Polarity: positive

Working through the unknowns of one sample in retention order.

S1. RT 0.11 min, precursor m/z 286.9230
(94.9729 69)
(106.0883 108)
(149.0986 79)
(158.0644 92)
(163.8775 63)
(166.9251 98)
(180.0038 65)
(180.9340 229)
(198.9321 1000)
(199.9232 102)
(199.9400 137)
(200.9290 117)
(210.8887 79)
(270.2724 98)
Reads as inorganic or metal-containing ion. Estimated probability 0.65.

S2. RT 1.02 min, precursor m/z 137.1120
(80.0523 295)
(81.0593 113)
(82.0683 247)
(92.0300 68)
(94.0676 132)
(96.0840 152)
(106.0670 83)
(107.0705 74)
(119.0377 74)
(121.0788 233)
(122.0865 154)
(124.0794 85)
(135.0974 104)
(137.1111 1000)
Ion formula probably C5H17N2S+. This ion alone may not settle the call.

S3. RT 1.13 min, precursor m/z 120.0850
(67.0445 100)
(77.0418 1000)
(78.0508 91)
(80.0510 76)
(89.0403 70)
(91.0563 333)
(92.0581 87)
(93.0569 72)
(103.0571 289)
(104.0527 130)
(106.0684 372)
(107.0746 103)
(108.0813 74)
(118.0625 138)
Ion formula probably C5H14NS+. This spectrum alone may not be enough to confirm it. Estimated probability 0.79.
Annotated peaks: m/z 106.0684 C4H12NS+ (loss of CH2) | m/z 104.0527 C4H10NS+ (loss of CH4) | m/z 103.0571 C5H11S+ (loss of NH3) | m/z 77.0418 C3H9S+ (loss of C2H5N)

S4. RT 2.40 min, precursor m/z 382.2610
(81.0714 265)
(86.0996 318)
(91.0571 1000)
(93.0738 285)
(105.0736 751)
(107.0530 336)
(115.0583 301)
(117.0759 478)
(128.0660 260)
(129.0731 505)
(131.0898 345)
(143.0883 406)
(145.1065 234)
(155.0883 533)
Ion formula probably C21H36NO5+. This scan alone may not settle the call. Some main peaks are unassigned, so the spectrum may be mixed.

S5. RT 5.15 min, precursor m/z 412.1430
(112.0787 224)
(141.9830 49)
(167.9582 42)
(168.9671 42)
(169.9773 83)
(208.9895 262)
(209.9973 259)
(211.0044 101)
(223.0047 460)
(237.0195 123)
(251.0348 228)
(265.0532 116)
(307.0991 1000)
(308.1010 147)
Likely iron adduct ion: FeC15H34NO6S+. Estimated probability 0.64.

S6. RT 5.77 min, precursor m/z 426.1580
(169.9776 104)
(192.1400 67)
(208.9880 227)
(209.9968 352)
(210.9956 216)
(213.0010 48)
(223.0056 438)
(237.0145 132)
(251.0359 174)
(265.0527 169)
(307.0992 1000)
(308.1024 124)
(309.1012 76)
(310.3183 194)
Likely iron adduct ion: FeC16H36NO6S+. Estimated probability 0.60.

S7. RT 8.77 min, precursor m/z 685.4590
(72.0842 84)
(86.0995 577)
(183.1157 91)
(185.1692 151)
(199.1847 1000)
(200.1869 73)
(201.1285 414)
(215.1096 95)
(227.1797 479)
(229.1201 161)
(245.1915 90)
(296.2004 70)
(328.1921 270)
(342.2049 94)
The ion is C33H61N6O9+. This scan alone may not settle the call. Some main peaks are unassigned, so the spectrum may be mixed.

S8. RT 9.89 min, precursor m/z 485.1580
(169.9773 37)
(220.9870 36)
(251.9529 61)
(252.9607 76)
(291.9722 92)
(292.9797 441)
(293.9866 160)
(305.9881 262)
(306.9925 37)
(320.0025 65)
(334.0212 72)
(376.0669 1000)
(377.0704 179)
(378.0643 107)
Likely iron adduct ion: FeC18H34N2O8Na+. Estimated probability 0.61.

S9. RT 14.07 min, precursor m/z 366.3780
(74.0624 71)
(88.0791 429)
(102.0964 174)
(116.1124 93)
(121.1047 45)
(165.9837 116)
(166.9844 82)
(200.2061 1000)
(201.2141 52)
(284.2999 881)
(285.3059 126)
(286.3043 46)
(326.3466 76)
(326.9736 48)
Ion formula probably C24H48NO+. This spectrum alone may not be enough to confirm it. Some main peaks are unassigned, so the spectrum may be mixed.

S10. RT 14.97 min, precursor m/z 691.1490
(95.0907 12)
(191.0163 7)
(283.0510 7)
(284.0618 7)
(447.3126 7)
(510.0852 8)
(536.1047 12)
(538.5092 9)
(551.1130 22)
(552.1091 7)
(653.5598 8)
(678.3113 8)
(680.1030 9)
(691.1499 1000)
Ion formula probably C29H32NaO18+. This scan alone may not settle the call.
